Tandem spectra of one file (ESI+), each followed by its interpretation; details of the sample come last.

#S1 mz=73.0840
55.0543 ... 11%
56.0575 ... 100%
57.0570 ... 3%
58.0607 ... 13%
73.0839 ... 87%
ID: The ion is C4H10N+. What was isolated is the M+1 isotope of that ion. Observed at 431 s. CE 50.

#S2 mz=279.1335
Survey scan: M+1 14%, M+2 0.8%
70.0650 ... 100% C4H8N+
71.0683 ... 36%
ID: Likely formula C14H18N2O4 ([M+H]+, ion C14H19N2O4+). Likely class: Carboxylic acids and derivatives. Observed at 430 s. CE 50.
Ranked candidates for C14H18N2O4 [M+H]+: prolyltyrosine, O=C(O)C(Cc1ccc(O)cc1)NC(=O)C1CCCN1: 0.45 | something else: 0.55

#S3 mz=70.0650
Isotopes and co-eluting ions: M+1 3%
43.0542 ... 1% C3H7+
68.0493 ... 1%
70.0650 ... 100% C4H8N+ precursor
ID: The ion is C4H8N+. May be an in-source fragment. Observed at 435 s. CE 50.

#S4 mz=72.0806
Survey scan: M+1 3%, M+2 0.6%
55.0542 ... 100% C4H7+
57.0572 ... 14%
72.0807 ... 93% C4H10N+ precursor
ID: The ion is C4H10N+. May be an in-source fragment. Observed at 430 s. CE 50.

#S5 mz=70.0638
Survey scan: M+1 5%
41.0385 ... 1% C3H5+
43.0541 ... 1% C3H7+
68.0493 ... 1%
70.0650 ... 100% C4H8N+ precursor
ID: Tentative composition C4H8N+. Observed at 433 s. CE 50.

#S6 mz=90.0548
44.0494 ... 100% C2H6N+
71.3229 ... 2%
90.0550 ... 3% C3H8NO2+ precursor
ID: Likely formula C3H7NO2 ([M+H]+, ion C3H8NO2+). A better scan would help confirm this. Observed at 435 s. CE 50.
Ranked candidates for C3H7NO2 [M+H]+: Alanine, CC(N)C(=O)O: 0.31 | Sarcosine, CNCC(=O)O: 0.03 | beta-Alanine, NCCC(=O)O: 0.03 | something else: 0.63

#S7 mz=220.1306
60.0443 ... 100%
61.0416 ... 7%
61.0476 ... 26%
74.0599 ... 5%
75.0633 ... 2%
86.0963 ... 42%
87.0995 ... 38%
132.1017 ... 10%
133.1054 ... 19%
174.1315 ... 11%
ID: By mass alone: 132.1017 C6H14NO2+, 86.0963 C5H12N+, 60.0443 C2H6NO+. Possible markers: 86.0963 (leucine or isoleucine immonium). The spectrum may be mixed. Observed at 435 s. CE 50.

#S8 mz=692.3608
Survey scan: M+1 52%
127.0865 ... 100% C6H11N2O+
187.1077 ... 60% C8H15N2O3+
244.1292 ... 89% C10H18N3O4+
246.8463 ... 30%
323.7501 ... 32%
402.3480 ... 31% C25H44N3O+
ID: [2M+NH4]+ of C16H23N3O5; a weak lead is Gly-Val-Tyr, CC(C)C(NC(=O)CN)C(=O)NC(Cc1ccc(O)cc1)C(=O)O or something close to it. This ion alone may not settle the call. Observed at 436 s. CE 50.

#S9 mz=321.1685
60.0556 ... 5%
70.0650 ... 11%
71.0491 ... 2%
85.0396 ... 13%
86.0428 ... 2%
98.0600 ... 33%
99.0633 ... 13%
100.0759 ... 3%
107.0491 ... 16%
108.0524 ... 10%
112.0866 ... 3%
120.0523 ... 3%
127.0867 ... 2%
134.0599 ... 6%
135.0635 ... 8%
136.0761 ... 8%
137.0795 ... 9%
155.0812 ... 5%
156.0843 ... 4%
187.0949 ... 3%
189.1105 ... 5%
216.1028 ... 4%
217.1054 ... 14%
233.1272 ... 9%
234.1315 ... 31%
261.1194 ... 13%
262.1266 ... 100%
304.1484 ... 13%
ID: Probably not a sample metabolite as such: magnesium adduct ion, MgC12H29N2O4S+. The spectrum may be mixed. Observed at 435 s. CE 50.

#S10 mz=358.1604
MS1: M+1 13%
70.0288 ... 5% C3H4NO+
70.0650 ... 100% C4H8N+
72.0811 ... 3%
84.0443 ... 38% C4H6NO+
84.0809 ... 4% C5H10N+
86.0964 ... 70% C5H12N+
88.0394 ... 2%
116.0706 ... 3%
132.1019 ... 8% C6H14NO2+
139.0506 ... 6% C6H7N2O2+
155.1176 ... 2%
181.0609 ... 5% C8H9N2O3+
183.1491 ... 9% C10H19N2O+
197.1281 ... 2%
199.1081 ... 5% C9H15N2O3+
201.1237 ... 5% C9H17N2O3+
209.0556 ... 6% C9H9N2O4+
227.0673 ... 3%
247.1282 ... 2%
ID: Likely formula C15H23N3O7 ([M+H]+, ion C15H24N3O7+). Observed at 430 s. CE 50.

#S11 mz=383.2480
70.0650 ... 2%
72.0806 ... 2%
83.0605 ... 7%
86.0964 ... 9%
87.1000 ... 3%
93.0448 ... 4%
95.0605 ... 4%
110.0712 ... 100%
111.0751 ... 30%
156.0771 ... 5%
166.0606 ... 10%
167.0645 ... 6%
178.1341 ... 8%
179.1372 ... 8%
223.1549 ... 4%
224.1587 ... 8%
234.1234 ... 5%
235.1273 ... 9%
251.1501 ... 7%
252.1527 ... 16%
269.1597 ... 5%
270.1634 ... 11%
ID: [M+H]+ of C18H31N5O4; a weak lead is CCC(C)C(N)C(=O)NC(Cc1cnc[nH]1)C(=O)NC(CC(C)C)C(=O)O or something close to it. Likely class: Polypeptides. What was isolated is the M+1 isotope of that ion. Observed at 436 s. CE 50.

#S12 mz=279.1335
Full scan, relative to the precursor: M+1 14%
70.0650 ... 100% C4H8N+
ID: Likely formula C14H18N2O4 ([M+H]+, ion C14H19N2O4+). Likely class: Carboxylic acids and derivatives. A better scan would help confirm this. Observed at 435 s. CE 50.
Ranked candidates for C14H18N2O4 [M+H]+: prolyltyrosine, O=C(O)C(Cc1ccc(O)cc1)NC(=O)C1CCCN1: 0.41 | something else: 0.59

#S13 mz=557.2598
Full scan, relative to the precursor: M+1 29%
64.3131 ... 7%
68.5066 ... 6%
70.0650 ... 100% C4H8N+
96.8737 ... 6%
110.3052 ... 6%
114.5601 ... 6%
122.5170 ... 7%
228.4225 ... 54%
258.0993 ... 7%
ID: Tentative composition C28H37N4O8+. A better scan would help confirm this. Observed at 433 s. CE 50.
Ranked candidates for C14H18N2O4 [2M+H]+: prolyltyrosine, O=C(O)C(Cc1ccc(O)cc1)NC(=O)C1CCCN1: 0.30 | tyrosyl-proline, NC(Cc1ccc(O)cc1)C(=O)N1CCCC1C(=O)O: 0.03 | something else: 0.67

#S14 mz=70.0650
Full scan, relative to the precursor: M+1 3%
41.0385 ... 1% C3H5+
43.0541 ... 1% C3H7+
68.0492 ... 1%
70.0650 ... 100% C4H8N+ precursor
ID: The ion is C4H8N+. Observed at 430 s. CE 50.

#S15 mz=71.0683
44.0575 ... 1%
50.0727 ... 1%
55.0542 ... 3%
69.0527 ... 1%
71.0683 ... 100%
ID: The ion is C4H8N+. What was isolated is the M+1 isotope of that ion. Observed at 431 s. CE 50.

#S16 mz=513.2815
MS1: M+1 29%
69.0697 ... 2%
70.0650 ... 75% C4H8N+
83.0602 ... 7% C4H7N2+
86.0964 ... 12% C5H12N+
93.0448 ... 4% C5H5N2+
95.0604 ... 7% C5H7N2+
110.0712 ... 100% C5H8N3+
166.0610 ... 32% C7H8N3O2+
178.1338 ... 11% C10H16N3+
190.1345 ... 4% C11H16N3+
223.1549 ... 9% C11H19N4O+
234.1234 ... 15% C12H16N3O2+
235.1190 ... 3%
251.1498 ... 18% C12H19N4O2+
263.1393 ... 19% C14H19N2O3+
364.1776 ... 3%
ID: [M+H]+ of C26H36N6O5; a weak lead is Angiotensin I/II (5-8), CCC(C)C(N)C(=O)NC(Cc1cnc[nH]1)C(=O)N1CCCC1C(=O)NC(Cc1ccccc1)C(=O)O or something close to it. Likely class: Polypeptides. Observed at 433 s. CE 50.
Ranked candidates for C26H36N6O5 [M+H]+: Angiotensin I/II (5-8), CCC(C)C(N)C(=O)NC(Cc1cnc[nH]1)C(=O)N1CCCC1C(=O)NC(Cc1ccccc1)C(=O)O: 0.55 | CC(C)CC(N)C(=O)NC(Cc1cnc[nH]1)C(=O)N1CCCC1C(=O)NC(Cc1ccccc1)C(=O)O (in silico): 0.05 | something else: 0.40

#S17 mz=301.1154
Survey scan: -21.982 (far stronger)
59.0882 ... 40%
70.0650 ... 97% C4H8N+
94.0201 ... 45%
98.0966 ... 91% C6H12N+
99.0999 ... 47%
138.0527 ... 54% C5H9NNaO2+
143.9772 ... 41%
204.0637 ... 100% C9H11NNaO3+
ID: Likely formula C14H18N2O4 ([M+Na]+, ion C14H18N2NaO4+). Likely class: Carboxylic acids and derivatives. Observed at 434 s. CE 50.
Ranked candidates for C14H18N2O4 [M+Na]+: prolyltyrosine, O=C(O)C(Cc1ccc(O)cc1)NC(=O)C1CCCN1: 0.23 | tyrosyl-proline, NC(Cc1ccc(O)cc1)C(=O)N1CCCC1C(=O)O: 0.06 | something else: 0.71

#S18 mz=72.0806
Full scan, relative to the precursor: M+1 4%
55.0542 ... 100% C4H7+
57.0572 ... 13%
72.0807 ... 97% C4H10N+ precursor
ID: The ion is C4H10N+. Observed at 435 s. CE 50.

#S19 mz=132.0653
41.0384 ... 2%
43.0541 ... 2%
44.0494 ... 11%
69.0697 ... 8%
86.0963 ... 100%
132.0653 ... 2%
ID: The ion is C5H10NO3+. Some main peaks are unassigned, so the spectrum may be mixed. The spectrum may be mixed. Observed at 437 s. CE 50.

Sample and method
MS platform: Thermo Orbitrap Exploris 240
Run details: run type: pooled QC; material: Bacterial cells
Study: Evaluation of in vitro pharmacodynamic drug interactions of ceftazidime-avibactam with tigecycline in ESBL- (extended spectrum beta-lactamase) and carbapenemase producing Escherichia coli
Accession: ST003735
